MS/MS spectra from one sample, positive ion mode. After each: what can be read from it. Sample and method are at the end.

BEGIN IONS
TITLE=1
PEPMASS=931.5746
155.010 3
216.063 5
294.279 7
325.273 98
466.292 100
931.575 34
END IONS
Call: Tentative composition C44H89N2O14P2+. Estimated probability 0.81. Observed at 11.5 min.
Peak formulas, by exact mass: 931.575 = C44H89N2O14P2+ precursor; 294.279 = C19H36NO+

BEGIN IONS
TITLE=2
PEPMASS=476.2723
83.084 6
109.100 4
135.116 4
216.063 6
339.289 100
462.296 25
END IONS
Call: The ion is C21H44NNaO7P+. Another ion of the same compound would help confirm this. Observed at 11.9 min.

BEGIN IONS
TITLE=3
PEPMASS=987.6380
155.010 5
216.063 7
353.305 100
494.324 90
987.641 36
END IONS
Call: Tentative composition C48H97N2O14P2+. Class: Glycerophospholipids. Estimated probability 0.83. Observed at 12.6 min.
Peak formulas, by exact mass: 987.641 = C48H97N2O14P2+ precursor; 155.010 = C3H8O5P+

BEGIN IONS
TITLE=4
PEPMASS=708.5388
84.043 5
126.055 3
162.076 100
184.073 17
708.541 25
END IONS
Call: Tentative composition C41H74NO8+. Estimated probability 0.73. Observed at 14.3 min.
Peak formulas, by exact mass: 708.541 = C41H74NO8+ precursor; 162.076 = C6H12NO4+; 84.043 = C4H6NO+

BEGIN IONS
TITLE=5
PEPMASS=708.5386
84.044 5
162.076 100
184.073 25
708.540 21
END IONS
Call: Tentative composition C41H74NO8+. Estimated probability 0.73. Observed at 15.1 min.
Peak formulas, by exact mass: 708.540 = C41H74NO8+ precursor; 162.076 = C6H12NO4+; 84.044 = C4H6NO+

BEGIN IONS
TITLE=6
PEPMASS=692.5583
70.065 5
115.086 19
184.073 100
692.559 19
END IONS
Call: Probably LPC 30:0, C38H78NO7P, as [M+H]+. Estimated probability 0.82. Observed at 17.5 min.
Peak formulas, by exact mass: 692.559 = C38H79NO7P+ precursor; 70.065 = C4H8N+

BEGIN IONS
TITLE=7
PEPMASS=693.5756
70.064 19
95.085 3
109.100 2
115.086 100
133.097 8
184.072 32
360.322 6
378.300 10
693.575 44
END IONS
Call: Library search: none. No formula scored well. By mass alone: 115.086 C5H11N2O+, 70.064 C4H8N+. Often a marker: 70.064 (proline immonium); isomers are possible. Observed at 17.9 min.

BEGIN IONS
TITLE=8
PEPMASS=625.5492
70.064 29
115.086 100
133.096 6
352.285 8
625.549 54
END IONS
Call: Ion C37H73N2O5+, likely [M+H]+ of C37H72N2O5; structure open. Estimated probability 1.00. Observed at 18.5 min.
Peak formulas, by exact mass: 625.549 = C37H73N2O5+ precursor; 133.096 = C5H13N2O2+; 115.086 = C5H11N2O+; 70.064 = C4H8N+
Chance of each structure for C37H72N2O5 [M+H]+: CCCCCCCCCCCCCCCC(=O)OC(CCCCCCCCCCCCC)CC(=O)NC(CCCN)C(=O)O: 16%; CCCCCCCCCCCCCCCC(=O)OC(CCCCCCCC)CCCCCCC(=O)NC(CCCN)C(=O)O: 12%; none of these: 72%

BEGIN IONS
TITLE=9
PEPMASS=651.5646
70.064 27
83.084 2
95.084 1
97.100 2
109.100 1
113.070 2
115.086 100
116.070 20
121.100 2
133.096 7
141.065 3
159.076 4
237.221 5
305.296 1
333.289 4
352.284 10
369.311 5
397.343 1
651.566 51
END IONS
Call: [M+H]+ of C39H74N2O5; a weak lead is CCCCCCCCC=CCCCCCCCCCCCC(=O)OC(CCCCC)CCCCCC(=O)NC(CCCN)C(=O)O or something close to it. Estimated probability 0.52. Observed at 18.6 min.
Peak formulas, by exact mass: 651.566 = C39H75N2O5+ precursor; 369.311 = C21H41N2O3+; 333.289 = C21H37N2O+; 237.221 = C16H29O+; 133.096 = C5H13N2O2+; 116.070 = C5H10NO2+; 115.086 = C5H11N2O+; 70.064 = C4H8N+

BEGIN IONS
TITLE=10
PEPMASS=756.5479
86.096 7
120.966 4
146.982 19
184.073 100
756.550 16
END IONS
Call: Ion C42H79NO8P+, likely [M+H]+ of C42H78NO8P; structure open. Estimated probability 0.88. Observed at 19.8 min.
Peak formulas, by exact mass: 756.550 = C42H79NO8P+ precursor; 86.096 = C5H12N+

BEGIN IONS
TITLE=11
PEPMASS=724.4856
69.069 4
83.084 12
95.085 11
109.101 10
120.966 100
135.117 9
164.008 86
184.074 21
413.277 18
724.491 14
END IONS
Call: The ion is C38H72NNaO8P+. Estimated probability 0.97. Observed at 19.9 min.
Peak formulas, by exact mass: 724.491 = C38H72NNaO8P+ precursor; 109.101 = C8H13+; 95.085 = C7H11+; 83.084 = C6H11+; 69.069 = C5H9+

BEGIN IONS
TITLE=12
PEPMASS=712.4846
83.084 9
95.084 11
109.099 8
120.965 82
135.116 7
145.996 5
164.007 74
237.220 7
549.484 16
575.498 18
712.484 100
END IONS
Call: The ion is C37H72NNaO8P+. Estimated probability 0.97. Observed at 22.6 min.
Peak formulas, by exact mass: 712.484 = C37H72NNaO8P+ precursor; 575.498 = C35H68NaO4+; 237.220 = C16H29O+; 164.007 = C2H8NNaO4P+; 145.996 = C2H6NNaO3P+; 135.116 = C10H15+; 109.099 = C8H13+; 95.084 = C7H11+; 83.084 = C6H11+

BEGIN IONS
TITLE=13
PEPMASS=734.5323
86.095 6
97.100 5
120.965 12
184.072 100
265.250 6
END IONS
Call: Ion C39H77NO9P+, likely [M+H]+ of C39H76NO9P; structure open. Class: Glycerophospholipids. Estimated probability 0.82. Observed at 22.6 min.
Peak formulas, by exact mass: 265.250 = C18H33O+; 97.100 = C7H13+; 86.095 = C5H12N+
Chance of each structure for C39H77NO9P [M]+: C=COCCCCCCCCCCCCC(=O)OC(COC(=O)CCCCCCCCCCCCCCC)COP(=O)(O)OCC[N+](C)(C)C: 12%; C=C(C)C(=O)OCCCCCCCCCCCOC(COC(=O)CCCCCCCCCCCCCCC)COP(=O)(O)OCC[N+](C)(C)C: 4%; none of these: 84%

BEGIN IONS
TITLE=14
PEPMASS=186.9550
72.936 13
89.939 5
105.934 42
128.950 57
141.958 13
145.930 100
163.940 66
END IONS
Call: Likely inorganic or metal-containing ion. Estimated probability 0.80. Observed at 27.8 min.

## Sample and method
Sample origin: Mus musculus
Instrument: impact II
Preparation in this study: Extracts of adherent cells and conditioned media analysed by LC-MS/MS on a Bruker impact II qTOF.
Study design: Murine airway epithelial LA-4 cells and RAW264.7 macrophages were exposed to Burkholderia thailandensis at two multiplicities of infection and sampled at several times after exposure. Cell extracts and conditioned media were profiled by LC-MS/MS, alongside bacterial monocultures and unexposed cells.
Run details: strain: LA-4; material: cells; time: 0 h post exposure
Project: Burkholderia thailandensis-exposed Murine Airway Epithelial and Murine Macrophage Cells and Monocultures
